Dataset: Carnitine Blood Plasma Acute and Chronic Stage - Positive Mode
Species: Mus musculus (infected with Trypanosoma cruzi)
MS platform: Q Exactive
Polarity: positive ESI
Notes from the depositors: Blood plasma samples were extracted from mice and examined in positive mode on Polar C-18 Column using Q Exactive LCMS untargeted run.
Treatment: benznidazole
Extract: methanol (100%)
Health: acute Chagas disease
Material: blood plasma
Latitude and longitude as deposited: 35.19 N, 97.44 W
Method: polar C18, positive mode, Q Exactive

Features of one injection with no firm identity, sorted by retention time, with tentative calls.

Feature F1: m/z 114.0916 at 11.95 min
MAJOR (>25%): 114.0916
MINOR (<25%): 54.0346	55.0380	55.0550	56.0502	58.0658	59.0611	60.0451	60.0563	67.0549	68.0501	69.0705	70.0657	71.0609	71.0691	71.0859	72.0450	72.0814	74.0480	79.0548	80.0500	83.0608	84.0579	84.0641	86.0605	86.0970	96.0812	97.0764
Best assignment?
The ion is C6H12NO+.
Fragment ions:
  114.0916 C6H12NO+ precursor
  96.0812 C6H10N+ (loss of H2O)
  86.0970 C5H12N+ (loss of CO)
  86.0605 C4H8NO+ (loss of C2H4)
  80.0500 C5H6N+ (loss of CH6O)
  79.0548 C6H7+ (loss of H2O + NH3)
  72.0814 C4H10N+ (loss of C2H2O)
  71.0859 C5H11+ (loss of HNCO)
  70.0657 C4H8N+ (loss of C2H4O)
  69.0705 C5H9+ (loss of CH3NO)
  68.0501 C4H6N+ (loss of C2H6O)
  67.0549 C5H7+ (loss of CH5NO)
  60.0451 C2H6NO+ (loss of C4H6)
  58.0658 C3H8N+ (loss of C3H4O)
  56.0502 C3H6N+ (loss of C3H6O)
  55.0550 C4H7+ (loss of C2H5NO)
  54.0346 C3H4N+ (loss of C3H8O)

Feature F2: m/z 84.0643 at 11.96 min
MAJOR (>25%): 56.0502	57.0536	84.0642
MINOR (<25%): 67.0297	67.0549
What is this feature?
Losses from the precursor: HCN to 57.0536.

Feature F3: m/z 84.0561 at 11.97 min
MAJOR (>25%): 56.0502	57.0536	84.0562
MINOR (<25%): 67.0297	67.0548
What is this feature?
Small ions: 67.0297 C3H3N2+, 56.0502 C3H6N+.

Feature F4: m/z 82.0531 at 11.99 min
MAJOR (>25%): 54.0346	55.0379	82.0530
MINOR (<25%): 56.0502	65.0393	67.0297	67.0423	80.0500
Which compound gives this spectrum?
Small ions: 67.0297 C3H3N2+, 54.0346 C3H4N+.

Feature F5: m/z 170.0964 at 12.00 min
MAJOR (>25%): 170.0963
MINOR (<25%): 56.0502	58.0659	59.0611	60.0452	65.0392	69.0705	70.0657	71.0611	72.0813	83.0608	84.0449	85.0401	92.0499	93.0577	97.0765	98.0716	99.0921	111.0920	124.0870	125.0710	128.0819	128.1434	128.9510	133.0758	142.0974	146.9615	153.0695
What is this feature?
The ion is C12H12N+.

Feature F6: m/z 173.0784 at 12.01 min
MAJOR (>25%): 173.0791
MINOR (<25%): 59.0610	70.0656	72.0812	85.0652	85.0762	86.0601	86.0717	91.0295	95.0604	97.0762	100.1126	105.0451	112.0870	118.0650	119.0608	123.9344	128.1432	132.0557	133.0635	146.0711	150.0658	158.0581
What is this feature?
Small ions: 119.0608 C7H7N2+, 112.0870 C5H10N3+, 105.0451 C6H5N2+, 91.0295 C5H3N2+, 70.0656 C4H8N+.

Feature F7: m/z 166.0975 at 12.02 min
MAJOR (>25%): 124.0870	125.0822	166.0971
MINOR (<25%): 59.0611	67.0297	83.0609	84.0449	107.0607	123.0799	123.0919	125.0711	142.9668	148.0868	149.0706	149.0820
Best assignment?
C8H12N3O+; most likely C8H11N3O as [M+H]+. No structure assigned.
Possible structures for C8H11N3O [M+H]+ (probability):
  N-(2,5-dimethylpyrimidin-4-yl)acetamide, CC(=O)Nc1nc(C)ncc1C (in silico) (0.09)
  CC(=O)Nc1cnc(C)nc1C (in silico) (0.04)
  CC(=O)Nc1nc(C)cnc1C (in silico) (0.04)
  something else (0.83)
Fragment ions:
  166.0971 C8H12N3O+ precursor
  149.0706 C8H9N2O+ (loss of NH3)
  148.0868 C8H10N3+ (loss of H2O)
  125.0711 C6H9N2O+ (loss of C2H3N)
  124.0870 C6H10N3+ (loss of C2H2O)
  107.0607 C6H7N2+ (loss of C2H5NO)
  84.0449 C4H6NO+ (loss of C4H6N2)
  83.0609 C4H7N2+ (loss of C4H5NO)
  67.0297 C3H3N2+ (loss of C5H9NO)

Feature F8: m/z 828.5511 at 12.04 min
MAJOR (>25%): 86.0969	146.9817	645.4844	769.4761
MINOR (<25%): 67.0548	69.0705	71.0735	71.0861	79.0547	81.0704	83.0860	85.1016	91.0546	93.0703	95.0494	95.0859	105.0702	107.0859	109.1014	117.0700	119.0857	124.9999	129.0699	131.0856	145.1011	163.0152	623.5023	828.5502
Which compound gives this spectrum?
C46H80NNaO8P+; most likely C46H80NO8P as [M+Na]+. No structure assigned.
Fragment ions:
  828.5502 C46H80NNaO8P+ precursor
  146.9817 C2H5NaO4P+
  131.0856 C10H11+
  119.0857 C9H11+
  117.0700 C9H9+
  109.1014 C8H13+
  105.0702 C8H9+
  95.0859 C7H11+
  95.0494 C6H7O+
  93.0703 C7H9+
  91.0546 C7H7+
  86.0969 C5H12N+
  85.1016 C6H13+
  81.0704 C6H9+
  79.0547 C6H7+
  71.0861 C5H11+
  69.0705 C5H9+
  67.0548 C5H7+

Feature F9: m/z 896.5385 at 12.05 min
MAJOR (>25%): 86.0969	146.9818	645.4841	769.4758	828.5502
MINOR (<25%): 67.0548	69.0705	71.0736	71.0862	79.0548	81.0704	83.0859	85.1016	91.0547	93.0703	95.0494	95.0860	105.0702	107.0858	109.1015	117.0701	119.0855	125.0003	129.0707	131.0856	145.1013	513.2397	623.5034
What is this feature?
Small ions: 131.0856 C10H11+, 117.0701 C9H9+, 105.0702 C8H9+, 95.0860 C7H11+, 93.0703 C7H9+, 91.0547 C7H7+, 86.0969 C5H12N+, 81.0704 C6H9+, 79.0548 C6H7+, 71.0862 C5H11+, 67.0548 C5H7+.

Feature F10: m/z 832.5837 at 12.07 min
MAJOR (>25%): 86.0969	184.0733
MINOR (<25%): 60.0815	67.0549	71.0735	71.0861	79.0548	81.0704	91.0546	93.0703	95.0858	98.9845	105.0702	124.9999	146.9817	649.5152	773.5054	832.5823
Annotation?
Tentative composition C46H84NNaO8P+.
Fragment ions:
  832.5823 C46H84NNaO8P+ precursor
  146.9817 C2H5NaO4P+
  91.0546 C7H7+
  86.0969 C5H12N+
  67.0549 C5H7+
  60.0815 C3H10N+

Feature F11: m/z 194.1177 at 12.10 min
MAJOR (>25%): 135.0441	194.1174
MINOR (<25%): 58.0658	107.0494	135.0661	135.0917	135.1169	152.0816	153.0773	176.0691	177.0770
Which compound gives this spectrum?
[M]+ of C11H16NO2; a weak lead is (4-carboxyphenyl)methyl-trimethylazanium, C[N+](C)(C)Cc1ccc(C(=O)O)cc1 or something close to it.
Possible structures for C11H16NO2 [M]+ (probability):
  (4-carboxyphenyl)methyl-trimethylazanium, C[N+](C)(C)Cc1ccc(C(=O)O)cc1 (0.35)
  (3-carboxyphenyl)methyl-trimethylazanium, C[N+](C)(C)Cc1cccc(C(=O)O)c1 (0.06)
  something else (0.59)
Fragment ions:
  194.1174 C11H16NO2+ precursor
  135.0441 C8H7O2+ (loss of C3H9N)
  107.0494 C7H7O+ (loss of C4H9NO)
  58.0658 C3H8N+

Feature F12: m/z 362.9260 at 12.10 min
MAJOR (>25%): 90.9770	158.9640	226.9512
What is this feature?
Likely inorganic or metal-containing ion.

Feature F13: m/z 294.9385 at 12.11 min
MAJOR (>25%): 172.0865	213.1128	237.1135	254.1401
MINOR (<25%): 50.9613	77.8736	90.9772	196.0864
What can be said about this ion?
Likely inorganic or metal-containing ion. This scan alone may not settle the call.

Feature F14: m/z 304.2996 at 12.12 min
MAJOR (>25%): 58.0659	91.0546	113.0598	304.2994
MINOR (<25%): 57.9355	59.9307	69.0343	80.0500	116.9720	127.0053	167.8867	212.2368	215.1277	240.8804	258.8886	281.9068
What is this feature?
[M]+ of C21H38N; a weak lead is Benzododecinium, CCCCCCCCCCCC[N+](C)(C)Cc1ccccc1 or something close to it. Likely class: Benzene and substituted derivatives.
Possible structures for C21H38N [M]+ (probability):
  Benzododecinium, CCCCCCCCCCCC[N+](C)(C)Cc1ccccc1 (0.59)
  something else (0.41)
Fragment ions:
  304.2994 C21H38N+ precursor
  91.0546 C7H7+
  80.0500 C5H6N+
  58.0659 C3H8N+

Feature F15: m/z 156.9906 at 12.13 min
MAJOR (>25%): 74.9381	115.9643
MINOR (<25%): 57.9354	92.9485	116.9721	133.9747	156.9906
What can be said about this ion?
Likely inorganic or metal-containing ion.
